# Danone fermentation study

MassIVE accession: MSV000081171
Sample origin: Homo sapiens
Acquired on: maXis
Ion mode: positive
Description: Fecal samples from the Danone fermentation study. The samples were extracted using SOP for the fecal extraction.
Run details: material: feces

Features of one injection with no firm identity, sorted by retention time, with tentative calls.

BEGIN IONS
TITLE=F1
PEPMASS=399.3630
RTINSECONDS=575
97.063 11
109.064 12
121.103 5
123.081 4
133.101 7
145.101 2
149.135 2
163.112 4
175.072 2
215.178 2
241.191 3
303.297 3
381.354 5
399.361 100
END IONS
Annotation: Ion C28H47O+, likely [M+H]+ of C28H46O; structure open.

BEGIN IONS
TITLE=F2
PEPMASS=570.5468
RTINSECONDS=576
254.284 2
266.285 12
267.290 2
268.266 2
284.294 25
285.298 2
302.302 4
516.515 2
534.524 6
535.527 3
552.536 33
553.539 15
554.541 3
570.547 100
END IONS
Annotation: A weak lead: Cer 35:0;O3, C35H71NO4, [M+H]+. (p = 0.51).
Fragment ions: 254.284: C17H36N+; 266.285: C18H36N+; 284.294: C18H38NO+; 516.515: C35H66NO+ (3 H2O lost); 534.524: C35H68NO2+ (2 H2O lost); 552.536: C35H70NO3+ (H2O lost); 570.547: C35H72NO4+ (precursor)

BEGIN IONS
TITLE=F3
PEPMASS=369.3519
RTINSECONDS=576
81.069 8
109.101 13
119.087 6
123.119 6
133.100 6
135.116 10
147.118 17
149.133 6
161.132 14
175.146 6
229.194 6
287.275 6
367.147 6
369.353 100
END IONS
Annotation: The ion is C27H45+. Possibly formed in the source.

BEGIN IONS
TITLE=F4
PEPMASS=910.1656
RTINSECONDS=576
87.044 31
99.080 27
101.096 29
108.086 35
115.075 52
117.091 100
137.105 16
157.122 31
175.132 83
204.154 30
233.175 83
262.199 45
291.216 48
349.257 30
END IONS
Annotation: Fragments with one fitting formula: 157.122 C9H17O2+, 117.091 C6H13O2+, 115.075 C6H11O2+, 101.096 C6H13O+, 87.044 C4H7O2+.

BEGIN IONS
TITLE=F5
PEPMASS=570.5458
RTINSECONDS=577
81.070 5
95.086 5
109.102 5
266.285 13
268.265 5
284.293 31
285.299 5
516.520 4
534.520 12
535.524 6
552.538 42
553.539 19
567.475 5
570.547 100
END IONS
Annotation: The ion is C35H72NO4+. A better scan would help confirm this.

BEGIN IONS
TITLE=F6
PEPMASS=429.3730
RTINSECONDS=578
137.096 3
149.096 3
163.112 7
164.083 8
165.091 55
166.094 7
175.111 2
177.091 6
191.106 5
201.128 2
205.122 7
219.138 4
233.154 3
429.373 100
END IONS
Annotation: Ion C29H49O2+, likely [M+H]+ of C29H48O2; structure open. (p = 0.74).
Fragment ions: 137.096: C9H13O+; 149.096: C10H13O+; 163.112: C11H15O+; 164.083: C10H12O2+•; 165.091: C10H13O2+; 175.111: C12H15O+; 177.091: C11H13O2+; 191.106: C12H15O2+; 205.122: C13H17O2+; 219.138: C14H19O2+; 233.154: C15H21O2+; 429.373: C29H49O2+ (precursor)
Chance of each structure for C29H48O2 [M+H]+: 0.30 C=C(C)CCCC(C)CCCC(C)CCCC1(C)CCc2c(C)c(O)c(C)c(C)c2O1; 0.03 C=C(C)C(CCC(C)CCCC(C)C)CCC1(C)CCc2c(C)c(O)c(C)c(C)c2O1; 0.67 not listed

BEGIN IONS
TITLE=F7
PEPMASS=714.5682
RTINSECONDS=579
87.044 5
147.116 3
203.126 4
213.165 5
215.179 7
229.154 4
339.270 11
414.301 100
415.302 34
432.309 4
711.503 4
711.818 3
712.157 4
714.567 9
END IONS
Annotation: Ion C44H76NO6+, likely [M+H]+ of C44H75NO6; structure open. A better scan would help confirm this. (p = 0.88).
Fragment ions: 87.044: C4H7O2+; 215.179: C16H23+; 414.301: C26H40NO3+; 714.567: C44H76NO6+ (precursor)
Chance of each structure for C44H75NO6 [M+H]+: 0.12 CCCCCCCCC=CCCCCCCCC(=O)OC1CCC2(C)C(CCC3C2CC(O)C2(C)C(C(C)CCC(=O)NCC(=O)O)CCC32)C1 (in silico); 0.88 not listed

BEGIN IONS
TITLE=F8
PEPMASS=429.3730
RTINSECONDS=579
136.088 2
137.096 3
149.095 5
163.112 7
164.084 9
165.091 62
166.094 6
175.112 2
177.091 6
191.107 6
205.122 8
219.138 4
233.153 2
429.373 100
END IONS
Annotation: Ion C29H49O2+, likely [M+H]+ of C29H48O2; structure open. Class: Prenol lipids. (p = 0.74).
Fragment ions: 137.096: C9H13O+; 149.095: C10H13O+; 163.112: C11H15O+; 164.084: C10H12O2+•; 165.091: C10H13O2+; 177.091: C11H13O2+; 191.107: C12H15O2+; 205.122: C13H17O2+; 219.138: C14H19O2+; 429.373: C29H49O2+ (precursor)
Chance of each structure for C29H48O2 [M+H]+: 0.30 C=C(C)CCCC(C)CCCC(C)CCCC1(C)CCc2c(C)c(O)c(C)c(C)c2O1; 0.03 C=C(C)C(CCC(C)CCCC(C)C)CCC1(C)CCc2c(C)c(O)c(C)c(C)c2O1; 0.67 not listed

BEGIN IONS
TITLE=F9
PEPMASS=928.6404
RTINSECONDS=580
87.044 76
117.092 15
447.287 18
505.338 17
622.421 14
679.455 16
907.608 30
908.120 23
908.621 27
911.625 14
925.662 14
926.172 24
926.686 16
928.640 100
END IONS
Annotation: Fragments with one fitting formula: 87.044 C4H7O2+.

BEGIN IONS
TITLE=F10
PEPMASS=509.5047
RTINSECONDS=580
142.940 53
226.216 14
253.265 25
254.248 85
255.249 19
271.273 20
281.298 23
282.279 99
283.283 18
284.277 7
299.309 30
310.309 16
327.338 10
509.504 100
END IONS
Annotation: Tentatively N-[2-(tetradecanoylamino)ethyl]hexadecanamide, CCCCCCCCCCCCCCCC(=O)NCCNC(=O)CCCCCCCCCCCCC or a related isomer (C32H64N2O2, [M+H]+). A better scan would help confirm this. (p = 0.61).
Fragment ions: 226.216: C14H28NO+; 254.248: C16H32NO+; 271.273: C16H35N2O+; 282.279: C18H36NO+; 310.309: C20H40NO+; 327.338: C20H43N2O+; 509.504: C32H65N2O2+ (precursor)
Chance of each structure for C32H64N2O2 [M+H]+: 0.61 N-[2-(tetradecanoylamino)ethyl]hexadecanamide, CCCCCCCCCCCCCCCC(=O)NCCNC(=O)CCCCCCCCCCCCC; 0.39 not listed

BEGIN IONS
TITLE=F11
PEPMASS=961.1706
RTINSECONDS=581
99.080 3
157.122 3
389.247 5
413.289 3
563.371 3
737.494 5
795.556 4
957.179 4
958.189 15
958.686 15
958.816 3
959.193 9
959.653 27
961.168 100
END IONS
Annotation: Fragments with one fitting formula: 157.122 C9H17O2+, 99.080 C6H11O+.

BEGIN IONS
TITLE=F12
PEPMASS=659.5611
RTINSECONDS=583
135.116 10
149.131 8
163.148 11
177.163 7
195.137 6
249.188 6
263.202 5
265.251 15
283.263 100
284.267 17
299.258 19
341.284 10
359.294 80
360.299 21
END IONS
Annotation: Ion C42H75O5+, likely [M+H]+ of C42H74O5; structure open. (p = 0.86).
Fragment ions: 135.116: C10H15+; 163.148: C12H19+; 177.163: C13H21+; 195.137: C12H19O2+; 283.263: C18H35O2+; 299.258: C18H35O3+; 341.284: C24H37O+; 359.294: C24H39O2+

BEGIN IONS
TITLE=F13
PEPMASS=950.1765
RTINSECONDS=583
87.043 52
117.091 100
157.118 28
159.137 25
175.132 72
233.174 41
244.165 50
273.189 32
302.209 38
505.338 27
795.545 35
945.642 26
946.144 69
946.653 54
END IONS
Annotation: Fragments with one fitting formula: 117.091 C6H13O2+.

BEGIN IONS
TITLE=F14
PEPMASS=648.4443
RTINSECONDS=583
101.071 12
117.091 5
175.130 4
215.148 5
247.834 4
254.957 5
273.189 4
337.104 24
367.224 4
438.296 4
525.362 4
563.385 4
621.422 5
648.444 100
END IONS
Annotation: Fragments with one fitting formula: 117.091 C6H13O2+, 101.071 C4H9N2O+.

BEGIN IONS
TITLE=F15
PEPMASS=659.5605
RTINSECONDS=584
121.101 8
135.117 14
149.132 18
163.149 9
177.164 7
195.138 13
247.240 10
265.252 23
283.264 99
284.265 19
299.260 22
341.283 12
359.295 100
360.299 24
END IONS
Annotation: Ion C42H75O5+, likely [M+H]+ of C42H74O5; structure open. (p = 0.86).
Fragment ions: 121.101: C9H13+; 135.117: C10H15+; 149.132: C11H17+; 163.149: C12H19+; 177.164: C13H21+; 195.138: C12H19O2+; 265.252: C18H33O+; 283.264: C18H35O2+; 341.283: C24H37O+; 359.295: C24H39O2+

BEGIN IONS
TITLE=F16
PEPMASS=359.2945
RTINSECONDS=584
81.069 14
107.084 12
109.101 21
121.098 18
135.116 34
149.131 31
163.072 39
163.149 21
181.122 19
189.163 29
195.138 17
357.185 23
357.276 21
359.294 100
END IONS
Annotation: The ion is C24H39O2+.

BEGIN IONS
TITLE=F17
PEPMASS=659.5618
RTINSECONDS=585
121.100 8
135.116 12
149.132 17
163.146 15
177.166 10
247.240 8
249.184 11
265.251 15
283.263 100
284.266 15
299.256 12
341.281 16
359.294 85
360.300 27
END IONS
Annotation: Ion C42H75O5+, likely [M+H]+ of C42H74O5; structure open. (p = 0.86).
Fragment ions: 135.116: C10H15+; 149.132: C11H17+; 249.184: C16H25O2+; 283.263: C18H35O2+; 359.294: C24H39O2+

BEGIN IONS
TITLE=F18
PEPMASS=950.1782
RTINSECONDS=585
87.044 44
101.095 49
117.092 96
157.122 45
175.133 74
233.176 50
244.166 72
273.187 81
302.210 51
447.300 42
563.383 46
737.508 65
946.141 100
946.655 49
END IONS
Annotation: Fragments with one fitting formula: 157.122 C9H17O2+, 87.044 C4H7O2+.

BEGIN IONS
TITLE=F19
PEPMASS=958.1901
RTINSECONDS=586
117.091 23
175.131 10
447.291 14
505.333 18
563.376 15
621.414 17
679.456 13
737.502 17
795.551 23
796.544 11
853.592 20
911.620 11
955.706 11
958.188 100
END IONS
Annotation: Fragments with one fitting formula: 117.091 C6H13O2+.

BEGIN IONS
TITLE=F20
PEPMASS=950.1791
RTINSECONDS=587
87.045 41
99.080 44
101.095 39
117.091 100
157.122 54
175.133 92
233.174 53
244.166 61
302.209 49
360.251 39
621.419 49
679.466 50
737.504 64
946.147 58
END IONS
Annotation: Fragments with one fitting formula: 157.122 C9H17O2+, 117.091 C6H13O2+.

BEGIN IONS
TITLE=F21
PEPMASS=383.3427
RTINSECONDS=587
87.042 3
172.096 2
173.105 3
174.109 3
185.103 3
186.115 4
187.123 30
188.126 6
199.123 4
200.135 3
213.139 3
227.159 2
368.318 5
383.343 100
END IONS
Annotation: Best ion formula, uncertain: C26H43N2+. A better scan would help confirm this. (p = 0.81).
Fragment ions: 186.115: C12H14N2+•; 187.123: C12H15N2+; 199.123: C13H15N2+; 213.139: C14H17N2+; 368.318: C25H40N2+•; 383.343: C26H43N2+ (precursor)

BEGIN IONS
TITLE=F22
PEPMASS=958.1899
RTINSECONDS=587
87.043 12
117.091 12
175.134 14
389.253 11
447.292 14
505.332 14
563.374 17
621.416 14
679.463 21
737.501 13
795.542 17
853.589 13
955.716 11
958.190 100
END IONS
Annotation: Fragments with one fitting formula: 117.091 C6H13O2+.

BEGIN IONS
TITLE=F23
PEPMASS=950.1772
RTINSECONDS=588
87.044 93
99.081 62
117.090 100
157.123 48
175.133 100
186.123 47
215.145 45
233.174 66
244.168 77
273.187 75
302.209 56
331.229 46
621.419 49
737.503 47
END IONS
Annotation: Fragments with one fitting formula: 99.081 C6H11O+, 87.044 C4H7O2+.

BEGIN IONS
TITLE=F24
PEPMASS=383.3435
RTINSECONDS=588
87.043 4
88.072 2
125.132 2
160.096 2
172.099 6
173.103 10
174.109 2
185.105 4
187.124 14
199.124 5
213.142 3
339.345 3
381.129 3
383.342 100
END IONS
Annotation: Best ion formula, uncertain: C26H43N2+. A better scan would help confirm this.

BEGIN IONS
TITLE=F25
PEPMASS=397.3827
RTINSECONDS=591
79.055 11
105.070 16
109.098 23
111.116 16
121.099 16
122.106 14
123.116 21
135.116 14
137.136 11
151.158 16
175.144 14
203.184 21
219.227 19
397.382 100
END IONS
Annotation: Best ion formula, uncertain: C29H49+.

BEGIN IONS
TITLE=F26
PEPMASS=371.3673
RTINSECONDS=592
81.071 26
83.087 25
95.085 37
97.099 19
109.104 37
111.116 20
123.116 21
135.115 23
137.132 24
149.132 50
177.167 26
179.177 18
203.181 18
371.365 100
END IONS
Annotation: The ion is C27H47+. A better scan would help confirm this.

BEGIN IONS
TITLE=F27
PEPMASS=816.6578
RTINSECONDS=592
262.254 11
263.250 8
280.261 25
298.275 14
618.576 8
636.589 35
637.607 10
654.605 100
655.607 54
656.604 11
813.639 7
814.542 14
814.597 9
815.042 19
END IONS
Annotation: The ion is C46H90NO10+.

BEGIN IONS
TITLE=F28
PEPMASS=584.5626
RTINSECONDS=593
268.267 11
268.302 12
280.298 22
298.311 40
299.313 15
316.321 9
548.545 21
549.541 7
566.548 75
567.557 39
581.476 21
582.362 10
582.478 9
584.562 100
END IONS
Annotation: Ion C36H74NO4+, likely [M+H]+ of C36H73NO4; structure open. A better scan would help confirm this. (p = 0.75).
Fragment ions: 298.311: C19H40NO+; 316.321: C19H42NO2+; 566.548: C36H72NO3+ (H2O lost); 584.562: C36H74NO4+ (precursor)

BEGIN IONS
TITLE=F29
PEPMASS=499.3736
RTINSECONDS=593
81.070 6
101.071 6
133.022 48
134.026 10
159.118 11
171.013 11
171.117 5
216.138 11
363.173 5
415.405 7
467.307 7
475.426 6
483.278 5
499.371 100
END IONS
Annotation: Fragments with one fitting formula: 171.117 C13H15+, 101.071 C4H9N2O+, 81.070 C6H9+.
